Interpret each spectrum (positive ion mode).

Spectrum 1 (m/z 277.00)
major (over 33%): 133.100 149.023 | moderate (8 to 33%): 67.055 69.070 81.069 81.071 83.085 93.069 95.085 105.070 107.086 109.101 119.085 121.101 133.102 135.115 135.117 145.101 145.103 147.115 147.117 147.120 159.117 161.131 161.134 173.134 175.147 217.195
Low-mass fragments fit 69.070 C5H9+, 67.055 C5H7+. Elutes at 14.3 min.

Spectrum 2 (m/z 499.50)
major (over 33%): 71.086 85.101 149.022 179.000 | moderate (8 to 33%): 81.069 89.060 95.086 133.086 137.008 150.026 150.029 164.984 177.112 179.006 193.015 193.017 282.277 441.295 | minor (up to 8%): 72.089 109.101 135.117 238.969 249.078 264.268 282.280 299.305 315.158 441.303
Low-mass fragments fit 135.117 C10H15+, 133.086 C6H13O3+, 109.101 C8H13+, 95.086 C7H11+, 89.060 C4H9O2+, 85.101 C6H13+, 71.086 C5H11+. Often a marker: 133.086 (polyethylene glycol unit); isomers are possible. Elutes at 14.3 min.

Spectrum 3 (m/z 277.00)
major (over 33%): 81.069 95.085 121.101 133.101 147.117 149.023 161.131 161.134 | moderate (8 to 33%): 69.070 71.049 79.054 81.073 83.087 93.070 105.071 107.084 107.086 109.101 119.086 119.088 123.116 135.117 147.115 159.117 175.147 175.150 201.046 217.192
Low-mass fragments fit 93.070 C7H9+, 79.054 C6H7+, 69.070 C5H9+. Elutes at 14.3 min.

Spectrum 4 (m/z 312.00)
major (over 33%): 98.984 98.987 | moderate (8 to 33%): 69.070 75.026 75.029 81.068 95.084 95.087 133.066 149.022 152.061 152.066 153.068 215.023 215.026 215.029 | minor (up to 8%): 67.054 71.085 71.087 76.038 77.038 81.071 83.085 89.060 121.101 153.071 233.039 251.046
Low-mass fragments fit 89.060 C4H9O2+, 83.085 C6H11+, 69.070 C5H9+. Elutes at 14.3 min.

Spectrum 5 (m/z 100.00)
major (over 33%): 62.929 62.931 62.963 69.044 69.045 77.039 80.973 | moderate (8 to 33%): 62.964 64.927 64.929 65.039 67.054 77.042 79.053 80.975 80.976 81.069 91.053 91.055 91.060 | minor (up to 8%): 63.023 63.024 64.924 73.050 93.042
Not annotated. Elutes at 14.3 min.

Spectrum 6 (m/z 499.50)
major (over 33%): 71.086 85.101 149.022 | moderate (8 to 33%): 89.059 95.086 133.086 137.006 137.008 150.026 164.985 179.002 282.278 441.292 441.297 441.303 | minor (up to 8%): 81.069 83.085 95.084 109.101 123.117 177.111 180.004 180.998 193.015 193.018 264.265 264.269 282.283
Low-mass fragments fit 133.086 C6H13O3+, 123.117 C9H15+, 109.101 C8H13+, 95.086 C7H11+, 85.101 C6H13+, 83.085 C6H11+, 71.086 C5H11+. Often a marker: 133.086 (polyethylene glycol unit); isomers are possible. Elutes at 14.3 min.

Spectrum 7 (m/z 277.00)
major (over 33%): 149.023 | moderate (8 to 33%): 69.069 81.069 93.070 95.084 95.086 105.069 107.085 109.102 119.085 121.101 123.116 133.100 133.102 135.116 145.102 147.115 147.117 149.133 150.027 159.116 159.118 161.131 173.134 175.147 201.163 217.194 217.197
Low-mass fragments fit 93.070 C7H9+. Elutes at 14.3 min.

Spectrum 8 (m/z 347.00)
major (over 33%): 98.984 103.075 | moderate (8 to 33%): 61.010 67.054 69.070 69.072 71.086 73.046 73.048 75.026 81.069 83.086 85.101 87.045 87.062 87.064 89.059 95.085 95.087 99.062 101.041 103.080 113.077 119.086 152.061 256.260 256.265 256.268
Low-mass fragments fit 119.086 C9H11+, 103.075 C5H11O2+, 85.101 C6H13+, 83.086 C6H11+, 71.086 C5H11+, 69.070 C5H9+. Elutes at 14.3 min.

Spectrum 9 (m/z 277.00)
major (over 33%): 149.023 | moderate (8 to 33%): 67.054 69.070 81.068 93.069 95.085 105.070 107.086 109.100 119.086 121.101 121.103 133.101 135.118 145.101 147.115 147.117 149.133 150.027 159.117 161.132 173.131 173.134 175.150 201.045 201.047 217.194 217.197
Low-mass fragments fit 69.070 C5H9+. Elutes at 14.3 min.

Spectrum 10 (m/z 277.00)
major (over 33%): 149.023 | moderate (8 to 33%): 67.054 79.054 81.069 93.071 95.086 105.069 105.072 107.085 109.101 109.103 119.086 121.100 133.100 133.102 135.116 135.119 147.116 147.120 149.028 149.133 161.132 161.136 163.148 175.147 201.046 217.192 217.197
Low-mass fragments fit 79.054 C6H7+. Elutes at 14.3 min.

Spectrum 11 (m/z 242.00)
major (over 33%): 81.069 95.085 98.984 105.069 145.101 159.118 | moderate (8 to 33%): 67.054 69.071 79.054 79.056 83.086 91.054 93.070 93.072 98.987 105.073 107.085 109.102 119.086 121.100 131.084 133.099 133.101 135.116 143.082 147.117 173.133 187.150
No confident match or formula. Elutes at 14.3 min.

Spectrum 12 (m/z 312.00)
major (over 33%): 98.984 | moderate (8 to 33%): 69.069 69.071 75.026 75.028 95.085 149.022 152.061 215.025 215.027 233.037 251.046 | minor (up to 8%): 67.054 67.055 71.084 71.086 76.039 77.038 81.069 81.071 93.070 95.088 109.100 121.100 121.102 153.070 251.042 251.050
Low-mass fragments fit 93.070 C7H9+, 71.086 C5H11+. Elutes at 14.3 min.

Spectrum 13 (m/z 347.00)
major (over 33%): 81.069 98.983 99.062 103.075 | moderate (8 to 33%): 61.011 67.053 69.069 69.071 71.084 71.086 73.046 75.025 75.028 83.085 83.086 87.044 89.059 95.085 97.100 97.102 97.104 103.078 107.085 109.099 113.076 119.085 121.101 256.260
Low-mass fragments fit 121.101 C9H13+, 107.085 C8H11+, 103.075 C5H11O2+, 97.102 C7H13+, 87.044 C4H7O2+, 71.086 C5H11+. Elutes at 14.3 min.

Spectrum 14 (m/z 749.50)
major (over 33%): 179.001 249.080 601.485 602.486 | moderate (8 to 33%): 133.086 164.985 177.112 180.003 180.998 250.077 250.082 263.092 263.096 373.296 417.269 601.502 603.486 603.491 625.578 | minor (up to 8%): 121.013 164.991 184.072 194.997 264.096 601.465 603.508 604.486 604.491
Low-mass fragments fit 133.086 C6H13O3+. Elutes at 14.3 min.

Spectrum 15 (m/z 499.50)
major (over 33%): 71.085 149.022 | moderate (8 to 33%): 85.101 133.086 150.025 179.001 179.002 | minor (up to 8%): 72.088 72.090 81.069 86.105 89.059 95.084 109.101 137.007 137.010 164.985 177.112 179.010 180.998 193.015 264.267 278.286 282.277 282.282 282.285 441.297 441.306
Low-mass fragments fit 133.086 C6H13O3+, 85.101 C6H13+. Elutes at 14.3 min.

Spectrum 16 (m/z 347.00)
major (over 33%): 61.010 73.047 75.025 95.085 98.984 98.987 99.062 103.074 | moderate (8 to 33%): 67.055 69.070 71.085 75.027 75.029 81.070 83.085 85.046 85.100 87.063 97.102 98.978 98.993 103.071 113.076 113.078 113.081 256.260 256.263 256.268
Low-mass fragments fit 97.102 C7H13+, 83.085 C6H11+, 81.070 C6H9+, 69.070 C5H9+. Elutes at 14.3 min.

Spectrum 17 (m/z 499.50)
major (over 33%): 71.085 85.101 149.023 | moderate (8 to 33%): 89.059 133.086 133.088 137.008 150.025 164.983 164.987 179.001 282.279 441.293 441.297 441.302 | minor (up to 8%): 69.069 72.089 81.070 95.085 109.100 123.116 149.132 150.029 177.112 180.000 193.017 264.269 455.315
Low-mass fragments fit 133.086 C6H13O3+, 85.101 C6H13+, 81.070 C6H9+. Often a marker: 133.086 (polyethylene glycol unit); isomers are possible. Elutes at 14.3 min.

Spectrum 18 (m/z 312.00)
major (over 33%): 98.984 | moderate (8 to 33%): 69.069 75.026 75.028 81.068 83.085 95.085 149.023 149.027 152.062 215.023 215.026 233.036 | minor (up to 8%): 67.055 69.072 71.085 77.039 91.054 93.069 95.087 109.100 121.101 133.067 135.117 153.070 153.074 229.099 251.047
Low-mass fragments fit 77.039 C6H5+, 67.055 C5H7+. Elutes at 14.3 min.

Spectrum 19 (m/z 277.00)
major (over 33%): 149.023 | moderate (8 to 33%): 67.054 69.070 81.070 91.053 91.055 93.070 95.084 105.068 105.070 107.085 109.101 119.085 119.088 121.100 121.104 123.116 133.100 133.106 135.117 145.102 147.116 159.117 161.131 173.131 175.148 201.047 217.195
Low-mass fragments fit 93.070 C7H9+, 69.070 C5H9+. Elutes at 14.3 min.

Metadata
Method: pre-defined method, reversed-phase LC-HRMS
Run type: blank
